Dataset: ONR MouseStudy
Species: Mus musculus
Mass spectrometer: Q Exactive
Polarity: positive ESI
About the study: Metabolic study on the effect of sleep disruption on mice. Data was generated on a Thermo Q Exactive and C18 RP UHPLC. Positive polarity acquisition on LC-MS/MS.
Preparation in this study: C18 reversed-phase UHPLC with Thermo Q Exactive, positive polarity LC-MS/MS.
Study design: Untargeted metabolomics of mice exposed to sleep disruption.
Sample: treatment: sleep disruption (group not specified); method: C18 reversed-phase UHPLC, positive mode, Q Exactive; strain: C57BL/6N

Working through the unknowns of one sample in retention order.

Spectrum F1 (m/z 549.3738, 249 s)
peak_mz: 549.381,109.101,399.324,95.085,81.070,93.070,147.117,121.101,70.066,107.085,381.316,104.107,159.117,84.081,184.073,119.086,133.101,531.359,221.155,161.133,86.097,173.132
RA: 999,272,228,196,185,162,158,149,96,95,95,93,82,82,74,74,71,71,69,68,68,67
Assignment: Small ions: 173.132 C13H17+, 161.133 C12H17+, 159.117 C12H15+, 147.117 C11H15+, 133.101 C10H13+, 119.086 C9H11+, 109.101 C8H13+, 107.085 C8H11+, 104.107 C5H14NO+, 95.085 C7H11+, 93.070 C7H9+, 86.097 C5H12N+, 84.081 C5H10N+, 81.070 C6H9+, 70.066 C4H8N+. Candidate ion formulas, none certain: C27H53N2O9+ (score 0.33, explains 91%). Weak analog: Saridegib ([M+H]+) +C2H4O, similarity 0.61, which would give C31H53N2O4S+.

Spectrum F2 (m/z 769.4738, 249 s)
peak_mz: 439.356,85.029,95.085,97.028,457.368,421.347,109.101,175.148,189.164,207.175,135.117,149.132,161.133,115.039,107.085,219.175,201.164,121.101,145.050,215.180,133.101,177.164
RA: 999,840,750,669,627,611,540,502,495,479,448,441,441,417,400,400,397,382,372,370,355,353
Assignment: Small ions: 161.133 C12H17+, 149.132 C11H17+, 135.117 C10H15+, 133.101 C10H13+, 115.039 C5H7O3+, 109.101 C8H13+, 107.085 C8H11+, 97.028 C5H5O2+, 95.085 C7H11+, 85.029 C4H5O2+.

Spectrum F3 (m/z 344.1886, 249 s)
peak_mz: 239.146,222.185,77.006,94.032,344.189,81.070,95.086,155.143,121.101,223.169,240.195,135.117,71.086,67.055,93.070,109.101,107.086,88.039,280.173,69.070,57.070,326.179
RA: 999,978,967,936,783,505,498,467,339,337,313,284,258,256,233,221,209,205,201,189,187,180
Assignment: Likely formula C17H29NO4S ([M+H]+, ion C17H30NO4S+). This scan alone may not settle the call. Confidence 0.73.
Peak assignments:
- 344.189: C17H30NO4S+ precursor
- 326.179: C17H28NO3S+ (loss of H2O)
- 280.173: C16H26NOS+ (loss of CH2O2 + H2O)
- 240.195: C14H26NO2+
- 239.146: C14H23OS+
- 223.169: C14H23O2+
- 222.185: C14H24NO+
- 155.143: C10H19O+
- 135.117: C10H15+
- 109.101: C8H13+
- 107.086: C8H11+
- 95.086: C7H11+
- 94.032: C2H8NOS+
- 93.070: C7H9+
- 88.039: C3H6NO2+
- 81.070: C6H9+
- 77.006: C2H5OS+
- 71.086: C5H11+
- 69.070: C5H9+
- 67.055: C5H7+
- 57.070: C4H9+

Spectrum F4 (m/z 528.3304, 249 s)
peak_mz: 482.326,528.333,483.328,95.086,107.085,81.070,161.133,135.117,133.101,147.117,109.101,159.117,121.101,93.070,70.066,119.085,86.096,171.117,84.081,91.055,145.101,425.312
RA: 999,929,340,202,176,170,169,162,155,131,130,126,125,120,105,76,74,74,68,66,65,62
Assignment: Likely formula C31H45NO6 ([M+H]+, ion C31H46NO6+). This scan alone may not settle the call. Confidence 0.78.
Peak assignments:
- 528.333: C31H46NO6+ precursor
- 482.326: C30H44NO4+ (loss of CH2O2)
- 171.117: C13H15+
- 161.133: C12H17+
- 159.117: C12H15+
- 147.117: C11H15+
- 145.101: C11H13+
- 135.117: C10H15+
- 133.101: C10H13+
- 119.085: C9H11+
- 109.101: C8H13+
- 107.085: C8H11+
- 95.086: C7H11+
- 93.070: C7H9+
- 91.055: C7H7+
- 86.096: C5H12N+
- 84.081: C5H10N+
- 81.070: C6H9+
- 70.066: C4H8N+

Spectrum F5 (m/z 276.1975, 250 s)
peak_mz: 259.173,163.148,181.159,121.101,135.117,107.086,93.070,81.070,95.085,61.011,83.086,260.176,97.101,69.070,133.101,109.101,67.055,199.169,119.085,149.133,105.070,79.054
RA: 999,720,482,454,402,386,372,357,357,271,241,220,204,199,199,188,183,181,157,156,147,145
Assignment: Best ion formula, uncertain: C14H30NO2S+. This scan alone may not settle the call. Confidence 0.69.
Peak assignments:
- 259.173: C14H27O2S+ (loss of NH3)
- 199.169: C12H23O2+ (loss of C2H7NS)
- 181.159: C12H21O+ (loss of C2H9NOS)
- 163.148: C12H19+
- 149.133: C11H17+
- 135.117: C10H15+
- 133.101: C10H13+
- 119.085: C9H11+
- 109.101: C8H13+
- 107.086: C8H11+
- 105.070: C8H9+
- 97.101: C7H13+
- 95.085: C7H11+
- 93.070: C7H9+
- 83.086: C6H11+
- 81.070: C6H9+
- 79.054: C6H7+
- 69.070: C5H9+
- 67.055: C5H7+
- 61.011: C2H5S+

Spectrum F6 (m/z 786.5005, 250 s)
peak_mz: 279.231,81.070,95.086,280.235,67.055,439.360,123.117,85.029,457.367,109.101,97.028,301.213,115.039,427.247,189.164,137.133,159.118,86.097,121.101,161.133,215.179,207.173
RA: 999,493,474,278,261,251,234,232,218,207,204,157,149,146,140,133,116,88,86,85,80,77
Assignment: Likely formula C41H68O13 ([M+NH4]+, ion C41H72NO13+). Class: Prenol lipids. This scan alone may not settle the call. Confidence 0.91.
Peak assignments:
- 457.367: C30H49O3+
- 427.247: C26H35O5+
- 279.231: C18H31O2+
- 215.179: C16H23+
- 207.173: C14H23O+
- 189.164: C14H21+
- 161.133: C12H17+
- 159.118: C12H15+
- 137.133: C10H17+
- 123.117: C9H15+
- 115.039: C5H7O3+
- 109.101: C8H13+
- 97.028: C5H5O2+
- 95.086: C7H11+
- 85.029: C4H5O2+
- 81.070: C6H9+
- 67.055: C5H7+

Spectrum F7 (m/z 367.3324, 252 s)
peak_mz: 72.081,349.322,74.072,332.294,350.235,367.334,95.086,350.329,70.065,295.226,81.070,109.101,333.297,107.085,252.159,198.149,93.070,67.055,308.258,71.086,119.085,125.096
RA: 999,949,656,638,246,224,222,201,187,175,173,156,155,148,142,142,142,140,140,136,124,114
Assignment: Likely formula C22H42N2O2 ([M+H]+, ion C22H43N2O2+). Confidence 0.87.
Peak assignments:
- 367.334: C22H43N2O2+ precursor
- 349.322: C22H41N2O+ (loss of H2O)
- 332.294: C22H38NO+ (loss of H2O + NH3)
- 308.258: C19H34NO2+ (loss of C3H9N)
- 198.149: C11H20NO2+
- 125.096: C8H13O+
- 119.085: C9H11+
- 109.101: C8H13+
- 107.085: C8H11+
- 95.086: C7H11+
- 93.070: C7H9+
- 81.070: C6H9+
- 72.081: C4H10N+
- 71.086: C5H11+
- 70.065: C4H8N+
- 67.055: C5H7+

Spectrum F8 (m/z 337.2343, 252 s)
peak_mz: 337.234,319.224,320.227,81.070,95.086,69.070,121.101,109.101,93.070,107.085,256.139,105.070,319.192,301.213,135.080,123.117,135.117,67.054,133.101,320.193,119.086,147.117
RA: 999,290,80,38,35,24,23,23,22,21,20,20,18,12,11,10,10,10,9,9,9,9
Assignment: Likely formula C18H34O4 ([M+Na]+, ion C18H34NaO4+). Confidence 0.71.
Peak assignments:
- 337.234: C18H34NaO4+ precursor
- 319.224: C18H32NaO3+ (loss of H2O)
- 109.101: C8H13+
- 107.085: C8H11+
- 105.070: C8H9+
- 95.086: C7H11+
- 93.070: C7H9+
- 81.070: C6H9+
- 69.070: C5H9+

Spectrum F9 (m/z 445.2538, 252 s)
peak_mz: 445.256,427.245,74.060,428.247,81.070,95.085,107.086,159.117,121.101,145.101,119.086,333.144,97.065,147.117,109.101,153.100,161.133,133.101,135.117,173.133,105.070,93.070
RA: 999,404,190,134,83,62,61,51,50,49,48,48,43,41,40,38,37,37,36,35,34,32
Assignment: Best ion formula, uncertain: C24H38NaO6+. This scan alone may not settle the call. Confidence 0.74.
Peak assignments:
- 445.256: C24H38NaO6+ precursor
- 427.245: C24H36NaO5+ (loss of H2O)
- 173.133: C13H17+
- 161.133: C12H17+
- 159.117: C12H15+
- 147.117: C11H15+
- 145.101: C11H13+
- 135.117: C10H15+
- 133.101: C10H13+
- 119.086: C9H11+
- 109.101: C8H13+
- 107.086: C8H11+
- 105.070: C8H9+
- 97.065: C6H9O+
- 95.085: C7H11+
- 93.070: C7H9+
- 81.070: C6H9+

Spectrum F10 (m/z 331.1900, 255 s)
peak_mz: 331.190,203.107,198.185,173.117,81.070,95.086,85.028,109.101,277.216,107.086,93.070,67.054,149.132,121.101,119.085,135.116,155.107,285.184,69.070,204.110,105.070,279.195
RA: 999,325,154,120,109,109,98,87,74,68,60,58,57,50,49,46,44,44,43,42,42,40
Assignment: Likely formula C20H26O4 ([M+H]+, ion C20H27O4+). Confidence 0.82.
Peak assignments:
- 331.190: C20H27O4+ precursor
- 285.184: C19H25O2+ (loss of CH2O2)
- 203.107: C13H15O2+
- 173.117: C9H17O3+
- 155.107: C9H15O2+
- 149.132: C11H17+
- 135.116: C10H15+
- 119.085: C9H11+
- 109.101: C8H13+
- 107.086: C8H11+
- 105.070: C8H9+
- 95.086: C7H11+
- 93.070: C7H9+
- 85.028: C4H5O2+
- 81.070: C6H9+
- 69.070: C5H9+
- 67.054: C5H7+

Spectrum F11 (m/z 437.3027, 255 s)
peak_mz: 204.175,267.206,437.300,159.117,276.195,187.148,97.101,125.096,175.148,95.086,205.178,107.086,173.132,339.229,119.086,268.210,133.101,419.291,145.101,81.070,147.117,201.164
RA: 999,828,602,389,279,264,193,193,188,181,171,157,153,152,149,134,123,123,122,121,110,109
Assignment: Best ion formula, uncertain: C24H41N2O5+. Confidence 0.64.
Peak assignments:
- 437.300: C24H41N2O5+ precursor
- 419.291: C24H39N2O4+ (loss of H2O)
- 339.229: C18H31N2O4+ (loss of C6H10O)
- 276.195: C17H26NO2+
- 267.206: C15H27N2O2+
- 204.175: C14H22N+
- 201.164: C15H21+
- 187.148: C14H19+
- 175.148: C13H19+
- 173.132: C13H17+
- 159.117: C12H15+
- 147.117: C11H15+
- 145.101: C11H13+
- 133.101: C10H13+
- 125.096: C8H13O+
- 119.086: C9H11+
- 107.086: C8H11+
- 97.101: C7H13+
- 95.086: C7H11+
- 81.070: C6H9+

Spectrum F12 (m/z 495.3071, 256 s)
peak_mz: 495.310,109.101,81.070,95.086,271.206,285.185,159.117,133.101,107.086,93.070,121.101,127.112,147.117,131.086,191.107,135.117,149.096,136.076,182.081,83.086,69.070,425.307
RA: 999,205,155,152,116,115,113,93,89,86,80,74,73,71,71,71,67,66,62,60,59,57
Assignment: Small ions: 159.117 C12H15+, 149.096 C10H13O+, 147.117 C11H15+, 136.076 C8H10NO+, 135.117 C10H15+, 133.101 C10H13+, 131.086 C10H11+, 127.112 C8H15O+, 109.101 C8H13+, 107.086 C8H11+, 95.086 C7H11+, 93.070 C7H9+, 83.086 C6H11+, 81.070 C6H9+, 69.070 C5H9+. Candidate ion formulas, none certain: C26H43N2O7+ (score 0.21, explains 100%).

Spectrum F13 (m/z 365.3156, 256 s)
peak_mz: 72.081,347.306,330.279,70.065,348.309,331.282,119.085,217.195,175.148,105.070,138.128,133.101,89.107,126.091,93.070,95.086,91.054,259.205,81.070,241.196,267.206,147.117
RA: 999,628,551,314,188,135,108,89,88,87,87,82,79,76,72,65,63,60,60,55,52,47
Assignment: A weak lead: FA 18:3;O amide of putrescine, C22H40N2O2, [M+H]+. Confidence 0.81.
Peak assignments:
- 347.306: C22H39N2O+ (loss of H2O)
- 330.279: C22H36NO+ (loss of H2O + NH3)
- 267.206: C15H27N2O2+ (loss of C7H14)
- 217.195: C16H25+
- 175.148: C13H19+
- 147.117: C11H15+
- 138.128: C9H16N+
- 133.101: C10H13+
- 126.091: C7H12NO+
- 119.085: C9H11+
- 105.070: C8H9+
- 95.086: C7H11+
- 93.070: C7H9+
- 91.054: C7H7+
- 89.107: C4H13N2+
- 81.070: C6H9+
- 72.081: C4H10N+
- 70.065: C4H8N+

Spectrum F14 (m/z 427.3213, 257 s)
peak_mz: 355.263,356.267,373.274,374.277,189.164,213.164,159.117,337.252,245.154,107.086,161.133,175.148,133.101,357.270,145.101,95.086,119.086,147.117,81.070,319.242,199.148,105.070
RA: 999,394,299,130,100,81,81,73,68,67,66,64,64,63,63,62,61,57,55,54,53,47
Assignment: Composition C28H43O3+; not identified further. This scan alone may not settle the call. Confidence 0.96.
Peak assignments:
- 373.274: C24H37O3+ (loss of C4H6)
- 355.263: C24H35O2+ (loss of C4H8O)
- 337.252: C24H33O+ (loss of C4H10O2)
- 245.154: C16H21O2+
- 213.164: C16H21+
- 199.148: C15H19+
- 189.164: C14H21+
- 175.148: C13H19+
- 161.133: C12H17+
- 159.117: C12H15+
- 147.117: C11H15+
- 145.101: C11H13+
- 133.101: C10H13+
- 119.086: C9H11+
- 107.086: C8H11+
- 105.070: C8H9+
- 95.086: C7H11+
- 81.070: C6H9+

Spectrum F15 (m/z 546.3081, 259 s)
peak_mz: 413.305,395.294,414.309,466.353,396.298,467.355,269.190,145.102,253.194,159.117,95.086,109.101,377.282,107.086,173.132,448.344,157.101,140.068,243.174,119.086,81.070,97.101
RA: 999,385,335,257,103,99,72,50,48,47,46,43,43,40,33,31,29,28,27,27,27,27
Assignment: Best ion formula, uncertain: C27H48NO8S+. This scan alone may not settle the call.
